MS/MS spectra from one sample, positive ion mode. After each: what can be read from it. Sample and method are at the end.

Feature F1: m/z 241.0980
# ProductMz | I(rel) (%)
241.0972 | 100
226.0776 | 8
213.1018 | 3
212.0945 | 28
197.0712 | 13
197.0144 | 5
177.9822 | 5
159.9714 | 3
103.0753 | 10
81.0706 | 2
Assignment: Tentative formulas, best first: C14H13N2O2+ 0.83. Under C14H13N2O2+: peaks explained: 213.1018 C13H13N2O+, 197.0712 C12H9N2O+, 81.0706 C6H9+. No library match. RT = 194 s

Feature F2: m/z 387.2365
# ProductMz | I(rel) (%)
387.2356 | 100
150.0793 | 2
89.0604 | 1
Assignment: Ion formula C18H36NaO7+; adduct and structure open. Another ion of the same compound would help confirm this. RT = 195 s

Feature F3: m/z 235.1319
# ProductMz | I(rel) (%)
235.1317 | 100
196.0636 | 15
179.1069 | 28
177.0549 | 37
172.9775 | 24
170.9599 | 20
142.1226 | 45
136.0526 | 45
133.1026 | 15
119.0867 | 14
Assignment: Ion formula C14H19O3+; adduct and structure open. A better scan would help confirm this. RT = 201 s

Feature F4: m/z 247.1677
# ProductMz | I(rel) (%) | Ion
125.0916 | 6 | 
124.0870 | 100 | C6H10N3+
87.0442 | 8 | 
84.9603 | 3 | 
Assignment: Tentative composition C12H19N6+. A better scan would help confirm this. (p = 0.75). RT = 196 s

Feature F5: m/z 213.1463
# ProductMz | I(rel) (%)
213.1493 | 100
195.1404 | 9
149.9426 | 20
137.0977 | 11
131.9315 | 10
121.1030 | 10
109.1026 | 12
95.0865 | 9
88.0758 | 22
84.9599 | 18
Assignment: Tentative composition C12H21O3+. RT = 205 s

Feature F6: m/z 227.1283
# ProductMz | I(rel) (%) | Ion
227.1279 | 100 | C12H19O4+ precursor
181.1223 | 20 | C11H17O2+
163.1119 | 94 | C11H15O+
145.1012 | 29 | C11H13+
135.1168 | 61 | C10H15+
121.1012 | 18 | C9H13+
107.0856 | 20 | C8H11+
95.0856 | 30 | C7H11+
93.0699 | 19 | C7H9+
90.9767 | 18 | 
Assignment: Likely formula C12H18O4 ([M+H]+, ion C12H19O4+). (p = 0.90). RT = 200 s

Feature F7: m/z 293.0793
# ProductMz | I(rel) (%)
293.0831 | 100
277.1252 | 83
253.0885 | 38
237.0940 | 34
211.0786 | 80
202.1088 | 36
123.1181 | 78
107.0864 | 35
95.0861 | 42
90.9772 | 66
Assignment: Tentative composition C16H14NaO4+. RT = 201 s

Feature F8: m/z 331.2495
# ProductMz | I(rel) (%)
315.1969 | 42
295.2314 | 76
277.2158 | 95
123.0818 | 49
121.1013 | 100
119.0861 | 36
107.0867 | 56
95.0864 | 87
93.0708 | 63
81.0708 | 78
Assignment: Low-mass fragments fit 121.1013 C9H13+, 119.0861 C9H11+, 95.0864 C7H11+, 93.0708 C7H9+, 81.0708 C6H9+. No confident formula. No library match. RT = 205 s

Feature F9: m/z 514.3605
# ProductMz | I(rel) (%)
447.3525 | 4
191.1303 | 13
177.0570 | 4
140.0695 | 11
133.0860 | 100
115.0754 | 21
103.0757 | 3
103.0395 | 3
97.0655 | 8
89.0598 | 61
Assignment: Low-mass fragments fit 97.0655 C6H9O+, 89.0598 C4H9O2+. Commonly read as 89.0598 (polyethylene glycol unit), though other structures fit. No confident formula. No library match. RT = 208 s

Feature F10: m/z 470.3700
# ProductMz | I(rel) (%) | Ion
447.3533 | 19 | 
425.3146 | 15 | 
251.1886 | 6 | 
233.1775 | 10 | 
175.1353 | 31 | C12H17N+•
140.0694 | 7 | 
117.0910 | 100 | C6H13O2+
115.0762 | 7 | C6H11O2+
107.0862 | 6 | C8H11+
89.0604 | 6 | C4H9O2+
Assignment: Tentative composition C23H52NO8+. A better scan would help confirm this. (p = 0.78). RT = 209 s

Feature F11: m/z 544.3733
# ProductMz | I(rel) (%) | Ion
504.1620 | 8 | 
498.8815 | 8 | 
221.1406 | 7 | 
140.0701 | 28 | 
134.0918 | 7 | 
133.0860 | 100 | C6H13O3+
131.0717 | 10 | 
123.0814 | 8 | C8H11O+
89.0607 | 97 | C4H9O2+
87.0447 | 10 | C4H7O2+
Assignment: Tentative composition C25H54NO11+. (p = 0.82). RT = 197 s

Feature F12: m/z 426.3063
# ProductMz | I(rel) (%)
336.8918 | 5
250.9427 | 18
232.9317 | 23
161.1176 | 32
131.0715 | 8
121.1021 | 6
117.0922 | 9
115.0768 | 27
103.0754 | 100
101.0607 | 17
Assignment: Low-mass fragments fit 161.1176 C8H17O3+, 121.1021 C9H13+, 101.0607 C5H9O2+. Tentative formulas, best first: C20H44NO8+ 0.32. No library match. RT = 200 s

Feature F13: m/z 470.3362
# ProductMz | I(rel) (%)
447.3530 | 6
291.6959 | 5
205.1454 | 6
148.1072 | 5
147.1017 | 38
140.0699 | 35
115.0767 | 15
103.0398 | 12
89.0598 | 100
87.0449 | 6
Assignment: Low-mass fragments fit 103.0398 C4H7O3+, 89.0598 C4H9O2+, 87.0449 C4H7O2+. Commonly read as 89.0598 (polyethylene glycol unit), though other structures fit. No confident formula. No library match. RT = 205 s

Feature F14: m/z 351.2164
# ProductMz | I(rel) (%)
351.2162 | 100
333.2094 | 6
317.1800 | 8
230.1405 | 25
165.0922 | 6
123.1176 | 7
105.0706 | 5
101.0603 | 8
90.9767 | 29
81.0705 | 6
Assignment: Tentative composition C20H31O5+. RT = 210 s

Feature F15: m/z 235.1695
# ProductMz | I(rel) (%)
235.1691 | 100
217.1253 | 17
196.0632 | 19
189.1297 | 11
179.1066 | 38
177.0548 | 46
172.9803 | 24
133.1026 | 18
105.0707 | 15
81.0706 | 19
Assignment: Likely formula C15H22O2 ([M+H]+, ion C15H23O2+). RT = 194 s

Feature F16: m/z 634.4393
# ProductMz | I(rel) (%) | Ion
447.3549 | 6 | 
177.1123 | 18 | C8H17O4+
134.0903 | 4 | 
133.0859 | 73 | C6H13O3+
131.0718 | 6 | 
90.0636 | 3 | 
89.0597 | 100 | C4H9O2+
87.0441 | 19 | C4H7O2+
Assignment: Tentative composition C29H64NO13+. (p = 0.66). RT = 199 s.
Ranked candidates for C29H60O13 [M+NH4]+: CC(CO)OCC(C)OCC(C)OCC(C)OCC(C)OCCOCCOCCOCCOCCOCCOCCO (in silico) (0.13); CCC(C)COCCOCCOCCOCCOCCOCCOCCOCCOCCOCCOCCOCCO (0.04); other (0.83)

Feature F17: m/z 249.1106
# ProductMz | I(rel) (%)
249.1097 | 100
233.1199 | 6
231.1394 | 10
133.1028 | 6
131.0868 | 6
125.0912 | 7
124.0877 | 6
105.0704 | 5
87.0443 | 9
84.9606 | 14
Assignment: Tentative composition C12H18NaO4+. A better scan would help confirm this. RT = 201 s

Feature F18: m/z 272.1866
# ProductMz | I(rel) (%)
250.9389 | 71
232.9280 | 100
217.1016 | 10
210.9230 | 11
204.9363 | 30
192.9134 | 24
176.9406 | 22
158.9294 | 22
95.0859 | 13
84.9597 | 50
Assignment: Reads as inorganic or metal-containing ion. (p = 0.80). RT = 201 s

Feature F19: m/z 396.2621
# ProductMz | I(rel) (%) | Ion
379.1813 | 4 | 
189.1135 | 5 | 
132.0748 | 5 | 
131.0704 | 100 | C6H11O3+
117.0916 | 3 | 
115.0762 | 12 | C6H11O2+
103.0764 | 13 | C5H11O2+
95.0864 | 3 | 
91.0547 | 3 | 
87.9810 | 3 | 
Assignment: Tentative composition C18H38NO8+. (p = 0.65). RT = 202 s

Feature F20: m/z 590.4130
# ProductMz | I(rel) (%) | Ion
283.1787 | 6 | 
221.1409 | 3 | 
177.1122 | 29 | C8H17O4+
133.0859 | 57 | C6H13O3+
131.0716 | 7 | 
89.0598 | 100 | C4H9O2+
87.0441 | 15 | C4H7O2+
Assignment: Likely formula C27H56O12 ([M+NH4]+, ion C27H60NO12+). Likely class: Organooxygen compounds. (p = 0.77). RT = 196 s.
Ranked candidates for C27H56O12 [M+NH4]+: CC(CO)OCC(C)OCC(C)OCC(C)OCC(C)OCCOCCOCCOCCOCCOCCO (in silico) (0.13); CCC(C)COCCOCCOCCOCCOCCOCCOCCOCCOCCOCCOCCO (0.07); CCCCCOCCOCCOCCOCCOCCOCCOCCOCCOCCOCCOCCO (0.03); other (0.77)

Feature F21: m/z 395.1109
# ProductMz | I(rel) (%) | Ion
395.1093 | 100 | C20H20NaO7+ precursor
377.2339 | 13 | 
315.1608 | 7 | 
282.0004 | 6 | 
269.1554 | 7 | 
218.0579 | 14 | C12H10O4+•
201.0549 | 10 | C12H9O3+
200.0469 | 29 | C12H8O3+•
182.0214 | 6 | C8H6O5+•
111.0807 | 6 | C7H11O+
Assignment: Tentative composition C20H20NaO7+. (p = 0.74). RT = 193 s

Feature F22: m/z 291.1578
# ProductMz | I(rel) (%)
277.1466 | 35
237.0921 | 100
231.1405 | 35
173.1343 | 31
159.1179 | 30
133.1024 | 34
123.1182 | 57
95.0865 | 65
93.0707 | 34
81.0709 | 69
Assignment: Tentative composition C17H23O4+. A better scan would help confirm this. RT = 198 s

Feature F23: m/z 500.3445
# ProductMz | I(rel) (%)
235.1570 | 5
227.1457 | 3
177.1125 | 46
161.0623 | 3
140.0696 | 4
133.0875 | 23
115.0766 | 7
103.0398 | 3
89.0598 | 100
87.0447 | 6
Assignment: Low-mass fragments fit 89.0598 C4H9O2+, 87.0447 C4H7O2+. Commonly read as 89.0598 (polyethylene glycol unit), though other structures fit. No confident formula. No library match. RT = 193 s

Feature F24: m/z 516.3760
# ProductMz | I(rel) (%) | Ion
447.3547 | 3 | 
249.1733 | 4 | 
191.1277 | 16 | C9H19O4+
134.0894 | 8 | 
133.0859 | 100 | C6H13O3+
117.0920 | 3 | 
103.0764 | 4 | 
89.0598 | 50 | C4H9O2+
87.0449 | 4 | 
Assignment: Tentative composition C24H54NO10+. Likely class: Organooxygen compounds. (p = 0.75). RT = 204 s.
Ranked candidates for C24H50O10 [M+NH4]+: CC(CO)OCC(C)OCC(C)OCC(C)OCC(C)OCC(C)OCCOCCOCCO (in silico) (0.15); other (0.85)

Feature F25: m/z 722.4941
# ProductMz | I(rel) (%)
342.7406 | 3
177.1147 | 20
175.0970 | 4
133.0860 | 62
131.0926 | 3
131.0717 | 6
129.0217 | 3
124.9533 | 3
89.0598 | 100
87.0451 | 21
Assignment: Low-mass fragments fit 89.0598 C4H9O2+, 87.0451 C4H7O2+. Commonly read as 89.0598 (polyethylene glycol unit), though other structures fit. No confident formula. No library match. RT = 204 s

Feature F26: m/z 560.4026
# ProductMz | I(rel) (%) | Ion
447.3550 | 4 | 
235.1537 | 8 | C11H23O5+
178.1184 | 4 | 
177.1122 | 48 | C8H17O4+
133.0860 | 30 | C6H13O3+
131.0718 | 5 | 
117.0922 | 5 | 
90.0641 | 4 | 
89.0598 | 100 | C4H9O2+
87.0450 | 6 | C4H7O2+
Assignment: Likely formula C26H54O11 ([M+NH4]+, ion C26H58NO11+). Likely class: Organooxygen compounds. (p = 0.79). RT = 206 s.
Ranked candidates for C26H54O11 [M+NH4]+: CC(CO)OCC(C)OCC(C)OCC(C)OCC(C)OCC(C)OCCOCCOCCOCCO (in silico) (0.12); CC(O)COC(C)COC(C)COC(C)COC(C)COC(C)COCCOCCOCCOCCO (in silico) (0.04); other (0.84)

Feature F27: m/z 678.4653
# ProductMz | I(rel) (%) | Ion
177.1126 | 18 | C8H17O4+
175.0987 | 4 | 
134.0908 | 4 | 
133.0860 | 72 | C6H13O3+
131.0716 | 3 | 
90.0638 | 3 | 
89.0598 | 100 | C4H9O2+
87.0450 | 23 | C4H7O2+
Assignment: Likely formula C31H64O14 ([M+NH4]+, ion C31H68NO14+). Likely class: Organooxygen compounds. A better scan would help confirm this. (p = 0.87). RT = 201 s

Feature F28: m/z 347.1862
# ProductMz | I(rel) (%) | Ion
347.1830 | 90 | C20H27O5+ precursor
331.1930 | 16 | 
331.1572 | 13 | 
329.1738 | 78 | C20H25O4+
283.1730 | 29 | 
201.0912 | 100 | C13H13O2+
187.1138 | 12 | 
123.1181 | 15 | 
109.1022 | 14 | C8H13+
95.0863 | 15 | C7H11+
Assignment: Likely formula C20H26O5 ([M+H]+, ion C20H27O5+). A better scan would help confirm this. (p = 0.71). RT = 202 s

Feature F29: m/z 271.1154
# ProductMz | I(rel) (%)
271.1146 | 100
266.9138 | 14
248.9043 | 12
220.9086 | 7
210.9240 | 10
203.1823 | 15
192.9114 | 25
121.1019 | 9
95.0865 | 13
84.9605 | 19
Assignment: Reads as inorganic or metal-containing ion. A better scan would help confirm this. (p = 0.78). RT = 197 s

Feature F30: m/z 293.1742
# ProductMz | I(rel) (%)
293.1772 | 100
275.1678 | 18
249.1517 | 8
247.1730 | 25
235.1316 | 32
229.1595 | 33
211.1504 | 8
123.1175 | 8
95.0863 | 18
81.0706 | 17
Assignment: Low-mass fragments fit 123.1175 C9H15+, 95.0863 C7H11+, 81.0706 C6H9+. No confident formula. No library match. RT = 204 s

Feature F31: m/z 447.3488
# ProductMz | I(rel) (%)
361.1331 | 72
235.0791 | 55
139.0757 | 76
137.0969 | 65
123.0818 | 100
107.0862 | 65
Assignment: Tentative composition C28H47O4+. RT = 207 s

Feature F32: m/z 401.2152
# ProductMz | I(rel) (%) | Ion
401.2147 | 100 | C18H34NaO8+ precursor
331.2096 | 30 | 
330.2019 | 15 | 
329.1934 | 86 | C15H30NaO6+
232.9316 | 7 | 
207.0687 | 10 | 
206.9311 | 3 | 
151.0765 | 3 | 
135.0816 | 4 | 
115.0762 | 7 | C6H11O2+
Assignment: Tentative composition C18H34NaO8+. (p = 0.57). RT = 200 s

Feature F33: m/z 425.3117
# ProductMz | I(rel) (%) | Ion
233.1752 | 6 | C12H25O4+
232.9284 | 4 | 
176.1387 | 4 | 
175.1330 | 24 | C9H19O3+
140.0684 | 6 | 
118.0942 | 7 | 
117.0911 | 100 | C6H13O2+
115.0756 | 7 | C6H11O2+
99.0806 | 4 | 
Assignment: Tentatively PPG (7), CC(O)COC(C)COC(C)COC(C)COC(C)COC(C)COC(C)CO (C21H44O8, [M+H]+). Likely class: Organooxygen compounds. (p = 0.68). RT = 211 s.
Ranked candidates for C21H44O8 [M+H]+: PPG (7), CC(O)COC(C)COC(C)COC(C)COC(C)COC(C)COC(C)CO (0.68); CC(O)COCC(C)OCC(C)OCC(C)OCC(C)OCC(C)OCC(C)O (0.07); OCCCOCCCOCCCOCCCOCCCOCCCOCCCO (0.06); other (0.19)

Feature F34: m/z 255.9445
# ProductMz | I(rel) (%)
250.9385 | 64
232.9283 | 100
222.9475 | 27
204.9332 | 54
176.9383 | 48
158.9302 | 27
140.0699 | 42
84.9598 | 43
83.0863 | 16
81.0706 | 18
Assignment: Reads as inorganic or metal-containing ion. (p = 0.80). RT = 211 s

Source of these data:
Organism: Zea mays
Acquired on: Q-Exactive
Study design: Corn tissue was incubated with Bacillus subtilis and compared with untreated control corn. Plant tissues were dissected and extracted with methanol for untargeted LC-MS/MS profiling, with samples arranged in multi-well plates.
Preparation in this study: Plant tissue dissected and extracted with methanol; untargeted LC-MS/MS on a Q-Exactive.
Extract: methanol
Treatment: untreated control
Material: corn plant tissue
Data set: Corn-Bacillus Interaction V
Accession: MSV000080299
